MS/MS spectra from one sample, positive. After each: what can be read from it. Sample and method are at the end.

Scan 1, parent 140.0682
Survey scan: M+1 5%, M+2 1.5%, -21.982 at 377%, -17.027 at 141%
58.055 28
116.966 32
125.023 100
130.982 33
Tentative composition C5H11NNaO2+. Possibly formed in the source. Much of the strong signal is not assigned to this ion. It comes off at 162 s. Collision energy 40.

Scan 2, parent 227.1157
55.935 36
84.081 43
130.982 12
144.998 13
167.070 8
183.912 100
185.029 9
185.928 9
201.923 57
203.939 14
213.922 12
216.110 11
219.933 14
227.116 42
Composition C12H16N2NaO+; not identified further. This ion alone may not settle the call. Much of the strong signal is not assigned to this ion. The spectrum may be mixed. It comes off at 161 s. Collision energy 40.

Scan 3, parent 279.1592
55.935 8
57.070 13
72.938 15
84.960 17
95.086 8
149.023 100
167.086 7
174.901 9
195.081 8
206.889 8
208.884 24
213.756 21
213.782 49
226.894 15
Composition C16H23O4+; not identified further. The spectrum may be mixed. It comes off at 160 s. Collision energy 40.

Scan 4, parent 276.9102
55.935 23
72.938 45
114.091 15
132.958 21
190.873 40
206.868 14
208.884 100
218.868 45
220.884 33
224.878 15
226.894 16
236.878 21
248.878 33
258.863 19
Reads as inorganic or metal-containing ion. The spectrum may be mixed. It comes off at 159 s. Collision energy 40.

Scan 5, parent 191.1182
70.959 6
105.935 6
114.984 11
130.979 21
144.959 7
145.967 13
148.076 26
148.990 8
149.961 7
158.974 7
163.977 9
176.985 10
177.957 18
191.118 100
Reads as inorganic or metal-containing ion. The spectrum may be mixed. It comes off at 160 s. Collision energy 40.

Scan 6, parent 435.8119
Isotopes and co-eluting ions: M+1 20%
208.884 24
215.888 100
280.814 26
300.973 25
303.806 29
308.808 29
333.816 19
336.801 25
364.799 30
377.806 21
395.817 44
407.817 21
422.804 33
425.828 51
Reads as inorganic or metal-containing ion. It comes off at 159 s. Collision energy 40.

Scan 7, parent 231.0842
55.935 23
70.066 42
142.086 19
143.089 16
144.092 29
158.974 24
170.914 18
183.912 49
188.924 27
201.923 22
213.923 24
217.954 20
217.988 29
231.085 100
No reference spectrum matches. No confident formula. By mass alone: 70.066 C4H8N+. The spectrum may be mixed. It comes off at 162 s. Collision energy 40.

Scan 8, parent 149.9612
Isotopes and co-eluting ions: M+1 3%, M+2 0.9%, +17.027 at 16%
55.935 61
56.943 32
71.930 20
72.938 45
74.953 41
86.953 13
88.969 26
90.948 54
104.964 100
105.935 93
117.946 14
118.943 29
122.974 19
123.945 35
Reads as inorganic or metal-containing ion. It comes off at 160 s. Collision energy 40.

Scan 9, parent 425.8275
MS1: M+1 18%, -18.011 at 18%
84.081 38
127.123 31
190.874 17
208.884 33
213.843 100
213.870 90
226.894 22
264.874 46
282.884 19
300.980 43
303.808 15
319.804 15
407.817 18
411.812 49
Reads as inorganic or metal-containing ion. It comes off at 159 s. Collision energy 40.

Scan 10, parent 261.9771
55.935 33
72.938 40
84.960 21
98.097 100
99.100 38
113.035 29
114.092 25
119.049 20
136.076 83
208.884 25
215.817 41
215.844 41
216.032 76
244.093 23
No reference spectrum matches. No confident formula. The spectrum may be mixed. It comes off at 162 s. Collision energy 40.

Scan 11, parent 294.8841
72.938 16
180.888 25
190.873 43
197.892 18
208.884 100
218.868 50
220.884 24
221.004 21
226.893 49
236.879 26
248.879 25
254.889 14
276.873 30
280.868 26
Reads as inorganic or metal-containing ion. The spectrum may be mixed. It comes off at 161 s. Collision energy 40.

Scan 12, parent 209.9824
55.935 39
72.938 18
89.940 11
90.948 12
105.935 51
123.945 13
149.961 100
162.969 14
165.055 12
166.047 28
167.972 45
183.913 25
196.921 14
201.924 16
Reads as inorganic or metal-containing ion. The spectrum may be mixed. It comes off at 161 s. Collision energy 40.

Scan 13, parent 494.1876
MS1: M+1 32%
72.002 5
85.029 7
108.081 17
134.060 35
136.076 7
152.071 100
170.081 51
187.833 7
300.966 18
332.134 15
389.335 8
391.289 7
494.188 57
[M+H]+ of C20H31NO13; a weak lead is Cc1ncc(CO)c(COC2OC(COC3OC(CO)C(O)C(O)C3O)C(O)C(O)C2O)c1O or something close to it. It comes off at 160 s. Collision energy 40.
Structure candidates for C20H31NO13 [M+H]+, most likely first: 0.19 Cc1ncc(COC2OC(CO)C(OC3OC(CO)C(O)C(O)C3O)C(O)C2O)c(CO)c1O; 0.18 Cc1ncc(CO)c(COC2OC(COC3OC(CO)C(O)C(O)C3O)C(O)C(O)C2O)c1O; 0.05 Cc1ncc(COC2OC(COC3OC(CO)C(O)C(O)C3O)C(O)C(O)C2O)c(CO)c1O (in silico); 0.03 Cc1ncc(COC2(COC3(CO)OC(CO)C(O)C3O)OC(CO)C(O)C2O)c(CO)c1O; 0.55 other
Peaks: 85.029 C4H5O2+; 108.081 C7H10N+; 134.060 C8H8NO+; 136.076 C8H10NO+; 152.071 C8H10NO2+; 170.081 C8H12NO3+; 332.134 C14H22NO8+; 494.188 C20H32NO13+ precursor

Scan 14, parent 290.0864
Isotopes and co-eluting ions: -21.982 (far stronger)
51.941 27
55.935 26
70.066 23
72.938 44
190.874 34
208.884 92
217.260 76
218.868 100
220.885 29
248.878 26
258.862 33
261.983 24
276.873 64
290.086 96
Tentative composition C10H13N5NaO4+. This ion alone may not settle the call. Much of the strong signal is not assigned to this ion. It comes off at 160 s. Collision energy 40.

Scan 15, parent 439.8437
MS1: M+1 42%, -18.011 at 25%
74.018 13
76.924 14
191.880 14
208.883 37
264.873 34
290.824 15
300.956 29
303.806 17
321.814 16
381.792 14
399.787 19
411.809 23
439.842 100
Reads as inorganic or metal-containing ion. It comes off at 160 s. Collision energy 40.

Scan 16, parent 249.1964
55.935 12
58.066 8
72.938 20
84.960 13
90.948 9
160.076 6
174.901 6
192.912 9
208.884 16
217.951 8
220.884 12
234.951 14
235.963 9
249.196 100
Reads as inorganic or metal-containing ion. The spectrum may be mixed. It comes off at 162 s. Collision energy 40.

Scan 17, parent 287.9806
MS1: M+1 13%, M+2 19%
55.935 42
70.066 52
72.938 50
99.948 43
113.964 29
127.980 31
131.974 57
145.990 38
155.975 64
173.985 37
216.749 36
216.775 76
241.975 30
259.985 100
Reads as inorganic or metal-containing ion. It comes off at 161 s. Collision energy 40.

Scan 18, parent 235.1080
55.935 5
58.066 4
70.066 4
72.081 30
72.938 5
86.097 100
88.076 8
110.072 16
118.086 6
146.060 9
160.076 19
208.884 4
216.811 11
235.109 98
Tentative composition C12H15N2O3+. This scan alone may not settle the call. The spectrum may be mixed. It comes off at 162 s. Collision energy 40.

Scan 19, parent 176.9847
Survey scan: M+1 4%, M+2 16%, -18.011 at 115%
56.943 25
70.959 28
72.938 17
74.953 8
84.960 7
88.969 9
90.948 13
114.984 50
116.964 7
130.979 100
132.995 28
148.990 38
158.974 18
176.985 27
Reads as inorganic or metal-containing ion. It comes off at 161 s. Collision energy 40.

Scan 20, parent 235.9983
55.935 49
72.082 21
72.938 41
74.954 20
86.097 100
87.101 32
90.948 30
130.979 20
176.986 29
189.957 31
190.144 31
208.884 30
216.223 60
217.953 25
Reads as inorganic or metal-containing ion. The spectrum may be mixed. It comes off at 160 s. Collision energy 40.

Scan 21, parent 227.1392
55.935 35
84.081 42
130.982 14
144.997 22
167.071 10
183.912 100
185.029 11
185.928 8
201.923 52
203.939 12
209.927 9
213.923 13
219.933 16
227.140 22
Tentative composition C11H19N2O3+. This spectrum alone may not be enough to confirm it. Much of the strong signal is not assigned to this ion. The spectrum may be mixed. It comes off at 162 s. Collision energy 40.

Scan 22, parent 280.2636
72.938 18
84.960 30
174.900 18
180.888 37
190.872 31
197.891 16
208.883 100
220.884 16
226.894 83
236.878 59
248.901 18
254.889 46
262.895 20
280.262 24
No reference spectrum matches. No confident formula. The spectrum may be mixed. It comes off at 159 s. Collision energy 40.

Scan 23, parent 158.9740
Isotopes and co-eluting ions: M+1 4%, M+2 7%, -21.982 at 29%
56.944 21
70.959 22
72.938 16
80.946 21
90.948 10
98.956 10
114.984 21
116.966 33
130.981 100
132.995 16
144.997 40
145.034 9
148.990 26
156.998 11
Reads as inorganic or metal-containing ion. It comes off at 163 s. Collision energy 40.

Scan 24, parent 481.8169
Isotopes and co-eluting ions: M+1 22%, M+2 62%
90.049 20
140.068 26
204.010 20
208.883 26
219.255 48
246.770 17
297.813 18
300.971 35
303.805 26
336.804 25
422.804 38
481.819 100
Reads as inorganic or metal-containing ion. It comes off at 159 s. Collision energy 40.

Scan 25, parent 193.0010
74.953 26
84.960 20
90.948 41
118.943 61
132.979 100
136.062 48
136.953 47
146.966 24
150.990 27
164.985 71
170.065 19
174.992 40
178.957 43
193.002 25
Reads as inorganic or metal-containing ion. The spectrum may be mixed. It comes off at 161 s. Collision energy 40.

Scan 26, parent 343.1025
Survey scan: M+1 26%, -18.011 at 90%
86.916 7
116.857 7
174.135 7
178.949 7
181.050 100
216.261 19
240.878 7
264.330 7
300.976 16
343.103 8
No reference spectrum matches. Candidate ion formulas, none certain: C15H19O9+ (score 0.29, explains 29%). Neutral losses: C6H10O5 to 181.050. By mass alone: 174.135 C6H16N5O+. It comes off at 161 s. Collision energy 40.

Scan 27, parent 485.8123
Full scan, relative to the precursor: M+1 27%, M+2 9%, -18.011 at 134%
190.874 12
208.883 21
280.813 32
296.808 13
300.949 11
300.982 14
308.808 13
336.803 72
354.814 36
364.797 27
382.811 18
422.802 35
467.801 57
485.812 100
Reads as inorganic or metal-containing ion. It comes off at 160 s. Collision energy 40.

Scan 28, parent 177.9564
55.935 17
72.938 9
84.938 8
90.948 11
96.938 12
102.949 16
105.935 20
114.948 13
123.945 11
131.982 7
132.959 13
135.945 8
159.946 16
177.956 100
Reads as inorganic or metal-containing ion. It comes off at 162 s. Collision energy 40.

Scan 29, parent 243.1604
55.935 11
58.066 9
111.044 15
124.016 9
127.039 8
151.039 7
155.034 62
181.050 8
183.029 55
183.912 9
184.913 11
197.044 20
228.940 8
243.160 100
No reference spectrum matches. No confident formula. By mass alone: 127.039 C6H7O3+, 111.044 C6H7O2+, 58.066 C3H8N+. The spectrum may be mixed. It comes off at 162 s. Collision energy 40.

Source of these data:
Species: Triticum aestivum
Instrument: Thermo Q Exactive HF-X Orbitrap
Method: positive polarity, C18
Extract: 80% methanol
Strain: Zhengmai 7698
Material: grain
Run details: cultivar: ZM7698; sample source: wheat grains
Study: Comparative untargeted metabolomics analysis the wheat grains in cultivars zhengmai 7698 and zhoumai 22
